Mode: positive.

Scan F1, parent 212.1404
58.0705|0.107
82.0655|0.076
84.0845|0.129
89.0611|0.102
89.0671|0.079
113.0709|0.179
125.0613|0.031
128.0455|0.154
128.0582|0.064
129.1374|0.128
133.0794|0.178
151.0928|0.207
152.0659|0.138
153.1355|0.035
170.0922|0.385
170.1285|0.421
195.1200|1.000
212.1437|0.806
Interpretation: Precursor loses C3H6 to 170.0922. By mass alone: 113.0709 C5H9N2O+, 82.0655 C5H8N+. Retention time: 18.0 min.

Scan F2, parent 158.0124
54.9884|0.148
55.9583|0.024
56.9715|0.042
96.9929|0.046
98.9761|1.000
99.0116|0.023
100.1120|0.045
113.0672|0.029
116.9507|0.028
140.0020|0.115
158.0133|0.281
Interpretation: Likely inorganic or metal-containing ion. (p = 0.80). Retention time: 18.1 min.

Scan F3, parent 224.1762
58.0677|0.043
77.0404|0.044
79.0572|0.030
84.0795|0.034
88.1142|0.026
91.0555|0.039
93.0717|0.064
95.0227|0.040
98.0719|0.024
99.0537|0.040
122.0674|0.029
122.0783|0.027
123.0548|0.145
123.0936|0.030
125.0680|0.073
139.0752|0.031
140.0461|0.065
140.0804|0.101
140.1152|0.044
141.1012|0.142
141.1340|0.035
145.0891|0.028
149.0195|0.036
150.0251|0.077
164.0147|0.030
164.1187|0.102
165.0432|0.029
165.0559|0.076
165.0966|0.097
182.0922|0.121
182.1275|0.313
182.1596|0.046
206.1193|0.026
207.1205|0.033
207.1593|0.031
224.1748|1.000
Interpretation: By mass alone: 84.0795 C5H10N+. Tentative formulas, best first: C12H22N3O+ (33% of fragment height). Retention time: 18.2 min.

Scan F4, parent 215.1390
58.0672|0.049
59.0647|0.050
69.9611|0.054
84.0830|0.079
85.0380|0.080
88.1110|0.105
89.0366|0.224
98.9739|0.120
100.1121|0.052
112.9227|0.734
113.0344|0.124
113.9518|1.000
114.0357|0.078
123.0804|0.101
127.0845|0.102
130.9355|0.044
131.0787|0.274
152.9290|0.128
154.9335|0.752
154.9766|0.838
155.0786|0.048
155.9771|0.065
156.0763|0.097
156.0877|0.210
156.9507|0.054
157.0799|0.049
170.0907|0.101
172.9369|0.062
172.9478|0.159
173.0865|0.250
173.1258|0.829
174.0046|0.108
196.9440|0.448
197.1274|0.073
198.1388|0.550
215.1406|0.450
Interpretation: Best ion formula, uncertain: C10H19N2O3+. Much of the strong signal is not assigned to this ion. Retention time: 18.3 min.

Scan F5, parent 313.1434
65.0414|0.042
88.1118|0.025
91.0551|0.761 "C7H7+"
100.1130|0.053
102.0915|0.031
149.0228|1.000 "C8H5O3+"
170.1176|0.038
184.1085|0.025
192.9087|0.020
196.1440|0.035
205.0853|0.319 "C12H13O3+"
212.1151|0.027
212.1410|0.024
234.8976|0.035
239.0638|0.060
255.1639|0.028
271.9415|0.038
313.1436|0.483 "C19H21O4+ precursor"
Interpretation: Best ion formula, uncertain: C19H21O4+. The call may need more than this one scan. (p = 0.67). Retention time: 18.3 min.
Ranked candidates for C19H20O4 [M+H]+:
- Benzyl butyl phthalate, CCCCOC(=O)c1ccccc1C(=O)OCc1ccccc1 (56%)
- not listed (44%)

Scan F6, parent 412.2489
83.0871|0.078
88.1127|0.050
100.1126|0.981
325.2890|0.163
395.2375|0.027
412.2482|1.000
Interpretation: Tentative formulas, best first: C25H34NO4+ (50% of fragment height). If right, neutral C25H33NO4, [M+H]+. Assuming C25H34NO4+: assigned ions: 100.1126 C6H14N+, 88.1127 C5H14N+. Retention time: 18.5 min.

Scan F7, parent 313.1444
59.0610|0.020
65.0433|0.022
88.1134|0.024
91.0548|0.782 "C7H7+"
100.1111|0.027
121.0275|0.033
149.0231|1.000 "C8H5O3+"
170.0916|0.026
205.0853|0.322 "C12H13O3+"
214.1697|0.031
239.0742|0.045
252.9699|0.026
271.1678|0.025
271.9328|0.023
295.1715|0.024
295.2274|0.021
296.1660|0.021
313.1437|0.462 "C19H21O4+ precursor"
Interpretation: [M+H]+ of C19H20O4; probably Benzyl butyl phthalate, CCCCOC(=O)c1ccccc1C(=O)OCc1ccccc1 or a near isomer. (p = 0.80). Retention time: 18.6 min.
Ranked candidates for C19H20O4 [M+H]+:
- Benzyl butyl phthalate, CCCCOC(=O)c1ccccc1C(=O)OCc1ccccc1 (44%)
- not listed (56%)

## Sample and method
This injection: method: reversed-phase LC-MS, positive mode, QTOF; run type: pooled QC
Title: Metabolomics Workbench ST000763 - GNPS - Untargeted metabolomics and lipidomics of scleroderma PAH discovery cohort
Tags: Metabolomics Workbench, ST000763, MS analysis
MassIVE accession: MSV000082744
